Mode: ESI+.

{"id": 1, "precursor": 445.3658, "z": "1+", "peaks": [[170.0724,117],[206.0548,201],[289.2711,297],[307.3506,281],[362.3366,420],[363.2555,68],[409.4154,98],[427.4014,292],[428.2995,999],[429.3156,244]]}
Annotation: Best ion formula, uncertain: C29H49O3+. This scan alone may not settle the call. Much of the strong signal is not assigned to this ion. Retention time: 40.3 min.

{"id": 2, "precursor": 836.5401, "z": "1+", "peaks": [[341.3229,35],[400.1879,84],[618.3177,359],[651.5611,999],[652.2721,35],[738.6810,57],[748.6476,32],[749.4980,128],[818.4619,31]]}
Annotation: Best ion formula, uncertain: C46H79NO10P+. This scan alone may not settle the call. Confidence 0.72. Retention time: 40.3 min.

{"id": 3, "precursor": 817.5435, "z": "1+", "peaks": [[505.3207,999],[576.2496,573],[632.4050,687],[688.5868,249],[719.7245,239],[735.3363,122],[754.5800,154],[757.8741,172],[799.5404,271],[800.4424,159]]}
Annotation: Best ion formula, uncertain: C48H73N4O7+. This ion alone may not settle the call. Retention time: 40.5 min.

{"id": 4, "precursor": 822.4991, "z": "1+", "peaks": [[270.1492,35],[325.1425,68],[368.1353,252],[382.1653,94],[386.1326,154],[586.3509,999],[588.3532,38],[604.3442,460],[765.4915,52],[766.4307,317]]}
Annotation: Ion C48H69N3NaO7+, likely [M+Na]+ of C48H69N3O7; structure open. This scan alone may not settle the call. Confidence 0.83. Retention time: 40.5 min.
Peak formulas, by exact mass: 325.1425 C20H21O4+ | 368.1353 C21H19N3NaO2+ | 382.1653 C22H24NO5+ | 604.3442 C34H49N2NaO6+•
Chance of each structure for C48H69N3O7 [M+Na]+: CC(C)(C)c1cc(Cn2c(=O)n(Cc3cc(C(C)(C)C)c(O)c(C(C)(C)C)c3)c(=O)n(Cc3cc(C(C)(C)C)c(O)c(C(C)(C)CO)c3)c2=O)cc(C(C)(C)C)c1O (in silico): 0.05 | CC(C)(C)c1cc(Cn2c(=O)n(Cc3cc(C(C)(C)C)c(O)c(C(C)(C)C)c3)c(=O)n(C(O)c3cc(C(C)(C)C)c(O)c(C(C)(C)C)c3)c2=O)cc(C(C)(C)C)c1O (in silico): 0.03 | CC(C)(C)c1cc(Cn2c(=O)n(Cc3cc(C(C)(C)C)c(O)c(C(C)(C)C)c3)c(=O)n(Cc3cc(C(C)(C)C)c(O)c(C(C)(C)C)c3O)c2=O)cc(C(C)(C)C)c1O (in silico): 0.03 | other: 0.89

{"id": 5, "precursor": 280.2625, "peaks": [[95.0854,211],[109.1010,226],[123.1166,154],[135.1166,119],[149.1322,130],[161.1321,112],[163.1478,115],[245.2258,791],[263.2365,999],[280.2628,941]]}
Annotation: Likely the lipid FA 18:2 amide (C18H33NO, [M+H]+). Confidence 0.81. Retention time: 40.6 min.
Peak formulas, by exact mass: 95.0854 C7H11+ loss of C11H23NO | 109.1010 C8H13+ loss of C10H21NO | 123.1166 C9H15+ loss of C9H19NO | 135.1166 C10H15+ loss of C8H19NO | 149.1322 C11H17+ loss of C7H17NO | 163.1478 C12H19+ loss of C6H15NO | 245.2258 C18H29+ loss of H2O + NH3 | 263.2365 C18H31O+ loss of NH3 | 280.2628 C18H34NO+ (precursor)

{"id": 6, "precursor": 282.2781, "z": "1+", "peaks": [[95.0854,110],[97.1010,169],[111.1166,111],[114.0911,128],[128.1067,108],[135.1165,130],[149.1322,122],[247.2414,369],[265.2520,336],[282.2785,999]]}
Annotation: A weak lead: FA 18:1 amide, C18H35NO, [M+H]+. Confidence 0.53. Retention time: 40.7 min.
Peak formulas, by exact mass: 95.0854 C7H11+ loss of C11H25NO | 97.1010 C7H13+ loss of C11H23NO | 111.1166 C8H15+ loss of C10H21NO | 114.0911 C6H12NO+ loss of C12H24 | 128.1067 C7H14NO+ loss of C11H22 | 135.1165 C10H15+ loss of C8H21NO | 149.1322 C11H17+ loss of C7H19NO | 247.2414 C18H31+ loss of H2O + NH3 | 265.2520 C18H33O+ loss of NH3 | 282.2785 C18H36NO+ (precursor)

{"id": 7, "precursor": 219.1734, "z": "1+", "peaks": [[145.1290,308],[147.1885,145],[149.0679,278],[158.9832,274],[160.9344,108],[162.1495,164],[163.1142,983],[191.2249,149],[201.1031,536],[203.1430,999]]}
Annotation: Best ion formula, uncertain: C15H23O+. Much of the strong signal is not assigned to this ion. Retention time: 40.8 min.

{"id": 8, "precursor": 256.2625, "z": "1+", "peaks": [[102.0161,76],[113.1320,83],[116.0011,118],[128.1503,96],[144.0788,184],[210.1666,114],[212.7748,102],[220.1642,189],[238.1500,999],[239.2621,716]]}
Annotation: Best ion formula, uncertain: C16H34NO+. This scan alone may not settle the call. Retention time: 40.8 min.

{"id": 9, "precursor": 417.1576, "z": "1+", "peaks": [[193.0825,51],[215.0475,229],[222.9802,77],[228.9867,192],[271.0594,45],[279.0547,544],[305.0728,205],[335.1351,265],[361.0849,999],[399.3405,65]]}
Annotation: Best ion formula, uncertain: C19H31O6P2+. This scan alone may not settle the call. Retention time: 40.9 min.

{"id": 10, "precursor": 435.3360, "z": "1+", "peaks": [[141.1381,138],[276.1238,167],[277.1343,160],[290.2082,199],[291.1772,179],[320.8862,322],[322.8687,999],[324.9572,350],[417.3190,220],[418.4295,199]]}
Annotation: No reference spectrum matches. Formula: undetermined. Fragments with one fitting formula: 141.1381 C8H17N2+. Retention time: 40.9 min.

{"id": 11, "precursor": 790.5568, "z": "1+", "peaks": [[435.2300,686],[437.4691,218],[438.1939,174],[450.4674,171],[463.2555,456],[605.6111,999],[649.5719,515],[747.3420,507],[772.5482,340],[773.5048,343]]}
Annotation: Best ion formula, uncertain: C42H81NO10P+. This scan alone may not settle the call. Retention time: 41.0 min.

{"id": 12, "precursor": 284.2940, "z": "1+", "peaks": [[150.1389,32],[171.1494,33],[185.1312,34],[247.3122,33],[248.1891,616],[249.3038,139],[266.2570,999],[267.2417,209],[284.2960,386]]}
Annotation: Best ion formula, uncertain: C18H38NO+. Much of the strong signal is not assigned to this ion. Retention time: 41.1 min.

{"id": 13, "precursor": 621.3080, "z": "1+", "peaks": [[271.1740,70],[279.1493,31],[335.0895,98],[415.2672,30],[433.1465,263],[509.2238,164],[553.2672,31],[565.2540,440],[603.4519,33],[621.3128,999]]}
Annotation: Composition C33H51O7P2+; not identified further. This scan alone may not settle the call. Retention time: 41.1 min.

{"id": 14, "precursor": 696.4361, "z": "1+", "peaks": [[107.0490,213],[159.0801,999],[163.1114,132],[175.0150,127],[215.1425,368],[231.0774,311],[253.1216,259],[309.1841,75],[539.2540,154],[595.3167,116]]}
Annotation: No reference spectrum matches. Formula candidates: C41H63NO6P+ (score 0.10, explains 100%). Retention time: 41.2 min.

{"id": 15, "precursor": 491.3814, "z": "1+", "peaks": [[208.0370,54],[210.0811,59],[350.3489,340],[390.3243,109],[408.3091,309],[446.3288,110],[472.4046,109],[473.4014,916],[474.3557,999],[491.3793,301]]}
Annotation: Best ion formula, uncertain: C29H51N2O4+. Retention time: 41.3 min.

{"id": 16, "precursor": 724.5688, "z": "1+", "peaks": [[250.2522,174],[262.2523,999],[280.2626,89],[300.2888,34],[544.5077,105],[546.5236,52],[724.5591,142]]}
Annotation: A weak lead: HexCer 36:3;O2, C42H77NO8, [M+H]+. Confidence 0.64. Retention time: 41.3 min.
Peak formulas, by exact mass: 250.2522 C17H32N+ | 262.2523 C18H32N+ | 280.2626 C18H34NO+ | 544.5077 C36H66NO2+ loss of C6H12O6 | 546.5236 C36H68NO2+ loss of C6H10O6

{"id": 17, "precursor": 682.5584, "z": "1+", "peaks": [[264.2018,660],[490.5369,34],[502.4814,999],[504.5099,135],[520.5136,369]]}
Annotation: Composition C40H76NO7+; not identified further. This scan alone may not settle the call. Retention time: 41.4 min.

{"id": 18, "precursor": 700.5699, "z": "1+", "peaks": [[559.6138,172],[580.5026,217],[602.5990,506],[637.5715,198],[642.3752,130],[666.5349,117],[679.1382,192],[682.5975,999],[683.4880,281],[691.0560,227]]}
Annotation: Composition C40H78NO8+; not identified further. This scan alone may not settle the call. Much of the strong signal is not assigned to this ion. Retention time: 41.6 min.

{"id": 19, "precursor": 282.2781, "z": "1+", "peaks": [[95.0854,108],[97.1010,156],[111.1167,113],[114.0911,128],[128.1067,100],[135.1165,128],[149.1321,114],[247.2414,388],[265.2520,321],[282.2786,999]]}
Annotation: A weak lead: FA 18:1 amide, C18H35NO, [M+H]+. Confidence 0.53. Retention time: 41.8 min.
Peak formulas, by exact mass: 95.0854 C7H11+ loss of C11H25NO | 97.1010 C7H13+ loss of C11H23NO | 111.1167 C8H15+ loss of C10H21NO | 114.0911 C6H12NO+ loss of C12H24 | 128.1067 C7H14NO+ loss of C11H22 | 135.1165 C10H15+ loss of C8H21NO | 149.1321 C11H17+ loss of C7H19NO | 247.2414 C18H31+ loss of H2O + NH3 | 265.2520 C18H33O+ loss of NH3 | 282.2786 C18H36NO+ (precursor)

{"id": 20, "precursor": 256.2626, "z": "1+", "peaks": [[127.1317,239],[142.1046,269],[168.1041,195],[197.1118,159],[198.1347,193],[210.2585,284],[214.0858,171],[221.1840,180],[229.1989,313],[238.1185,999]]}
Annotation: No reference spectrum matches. Formula: undetermined. Neutral losses: CH2O2 to 210.2585. Retention time: 41.8 min.

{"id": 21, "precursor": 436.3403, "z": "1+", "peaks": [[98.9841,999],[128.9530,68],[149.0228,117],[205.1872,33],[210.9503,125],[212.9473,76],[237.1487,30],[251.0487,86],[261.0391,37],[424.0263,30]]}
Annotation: Best ion formula, uncertain: C26H46NO4+. Much of the strong signal is not assigned to this ion. Retention time: 41.9 min.

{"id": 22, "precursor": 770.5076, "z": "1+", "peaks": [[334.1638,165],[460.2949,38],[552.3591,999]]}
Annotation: A weak lead: PE 40:8, C45H74NO8P, [M+H-H2O]+. Confidence 0.59. Retention time: 42.0 min.
Peak formulas, by exact mass: 552.3591 C34H51NO3P+

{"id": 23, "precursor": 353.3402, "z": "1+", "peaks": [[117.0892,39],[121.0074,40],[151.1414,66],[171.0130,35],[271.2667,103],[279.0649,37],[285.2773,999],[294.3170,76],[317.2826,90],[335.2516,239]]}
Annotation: Best ion formula, uncertain: C23H45O2+. Confidence 0.56. Retention time: 42.1 min.
Peak formulas, by exact mass: 285.2773 C18H37O2+ loss of C5H8

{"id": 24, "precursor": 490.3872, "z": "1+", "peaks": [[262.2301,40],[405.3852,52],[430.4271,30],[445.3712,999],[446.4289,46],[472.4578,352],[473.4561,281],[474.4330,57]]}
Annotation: Best ion formula, uncertain: C30H52NO4+. This scan alone may not settle the call. Retention time: 42.2 min.

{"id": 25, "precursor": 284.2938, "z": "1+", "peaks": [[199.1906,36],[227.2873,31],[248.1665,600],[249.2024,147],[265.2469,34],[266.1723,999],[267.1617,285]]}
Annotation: Best ion formula, uncertain: C18H38NO+. Much of the strong signal is not assigned to this ion. Retention time: 42.2 min.

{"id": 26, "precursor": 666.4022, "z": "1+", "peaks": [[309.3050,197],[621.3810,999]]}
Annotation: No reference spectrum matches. Formula candidates: C32H60NO13+ (score 0.32, explains 48%). Neutral losses: CH3NO to 621.3810. Retention time: 42.2 min.

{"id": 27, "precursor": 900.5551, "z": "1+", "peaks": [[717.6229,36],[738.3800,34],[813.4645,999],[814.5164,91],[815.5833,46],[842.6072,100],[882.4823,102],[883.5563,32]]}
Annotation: Best ion formula, uncertain: C47H83NO13P+. This ion alone may not settle the call. Much of the strong signal is not assigned to this ion. Retention time: 42.2 min.

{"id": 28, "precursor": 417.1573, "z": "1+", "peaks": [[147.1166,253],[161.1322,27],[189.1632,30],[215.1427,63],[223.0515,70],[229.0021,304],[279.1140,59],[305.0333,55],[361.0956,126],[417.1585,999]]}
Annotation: Tentatively CC(C)(C)c1ccc(OP2OCC3(COP(O)OC3)CO2)c(C(C)(C)C)c1 or a related isomer (C19H30O6P2, [M+H]+). Confidence 0.51. Retention time: 42.2 min.
Peak formulas, by exact mass: 147.1166 C11H15+ | 161.1322 C12H17+ | 189.1632 C14H21+ | 215.1427 C15H19O+ | 223.0515 C11H12O3P+ loss of C8H19O3P | 229.0021 C5H11O6P2+ loss of C14H20 | 279.1140 C15H20O3P+ loss of C4H11O3P | 305.0333 C11H15O6P2+ loss of C8H16 | 361.0956 C15H23O6P2+ loss of C4H8 | 417.1585 C19H31O6P2+ (precursor)
Chance of each structure for C19H30O6P2 [M+H]+: CC(C)(C)c1ccc(OP2OCC3(COP(O)OC3)CO2)c(C(C)(C)C)c1: 0.35 | other: 0.65

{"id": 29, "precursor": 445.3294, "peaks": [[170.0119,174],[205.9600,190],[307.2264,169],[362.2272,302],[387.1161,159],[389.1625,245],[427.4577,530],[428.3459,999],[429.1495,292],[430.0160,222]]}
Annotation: Likely siloxane background ion. This scan alone may not settle the call. Confidence 0.93. Retention time: 42.4 min.

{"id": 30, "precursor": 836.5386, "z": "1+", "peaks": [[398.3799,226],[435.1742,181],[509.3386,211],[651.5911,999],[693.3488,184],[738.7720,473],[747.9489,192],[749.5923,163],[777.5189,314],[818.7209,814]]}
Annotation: Composition C46H79NO10P+; not identified further. This scan alone may not settle the call. Retention time: 42.5 min.

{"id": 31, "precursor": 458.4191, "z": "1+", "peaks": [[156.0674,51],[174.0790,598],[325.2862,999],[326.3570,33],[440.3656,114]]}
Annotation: Composition C27H56NO4+; not identified further. This scan alone may not settle the call. Much of the strong signal is not assigned to this ion. Retention time: 42.6 min.

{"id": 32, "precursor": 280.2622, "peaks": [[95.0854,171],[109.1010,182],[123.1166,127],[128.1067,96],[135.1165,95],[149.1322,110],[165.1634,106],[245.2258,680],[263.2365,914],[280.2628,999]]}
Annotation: Likely the lipid FA 18:2 amide (C18H33NO, [M+H]+). Confidence 0.73. Retention time: 42.8 min.
Peak formulas, by exact mass: 95.0854 C7H11+ loss of C11H23NO | 109.1010 C8H13+ loss of C10H21NO | 123.1166 C9H15+ loss of C9H19NO | 128.1067 C7H14NO+ loss of C11H20 | 135.1165 C10H15+ loss of C8H19NO | 149.1322 C11H17+ loss of C7H17NO | 165.1634 C12H21+ loss of C6H13NO | 245.2258 C18H29+ loss of H2O + NH3 | 263.2365 C18H31O+ loss of NH3 | 280.2628 C18H34NO+ (precursor)

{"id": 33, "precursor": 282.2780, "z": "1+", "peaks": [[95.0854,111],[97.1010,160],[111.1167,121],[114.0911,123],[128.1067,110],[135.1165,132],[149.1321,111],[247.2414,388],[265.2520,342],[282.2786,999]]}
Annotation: A weak lead: FA 18:1 amide, C18H35NO, [M+H]+. Confidence 0.50. Retention time: 42.8 min.
Peak formulas, by exact mass: 95.0854 C7H11+ loss of C11H25NO | 97.1010 C7H13+ loss of C11H23NO | 111.1167 C8H15+ loss of C10H21NO | 114.0911 C6H12NO+ loss of C12H24 | 128.1067 C7H14NO+ loss of C11H22 | 135.1165 C10H15+ loss of C8H21NO | 149.1321 C11H17+ loss of C7H19NO | 247.2414 C18H31+ loss of H2O + NH3 | 265.2520 C18H33O+ loss of NH3 | 282.2786 C18H36NO+ (precursor)

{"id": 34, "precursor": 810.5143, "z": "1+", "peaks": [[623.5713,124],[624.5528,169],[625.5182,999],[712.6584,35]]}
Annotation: Best ion formula, uncertain: C44H75NO10P+. What was isolated is the M+2 isotope of that ion. Confidence 0.71. Retention time: 42.9 min.

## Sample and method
Source: Mus musculus
Acquired on: LTQ Orbitrap Velos
Study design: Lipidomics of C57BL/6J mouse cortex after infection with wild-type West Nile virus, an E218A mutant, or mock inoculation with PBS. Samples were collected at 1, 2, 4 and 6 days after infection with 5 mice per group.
Extract: MPLEx chloroform/methanol, lipid phase
Time: 1 days
Method: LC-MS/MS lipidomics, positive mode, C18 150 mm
Treatment: mock (PBS)
Material: brain cortex
Strain: C57BL/6J
Data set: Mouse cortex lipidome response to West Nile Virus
Tags: omics, lipidomics, WNV
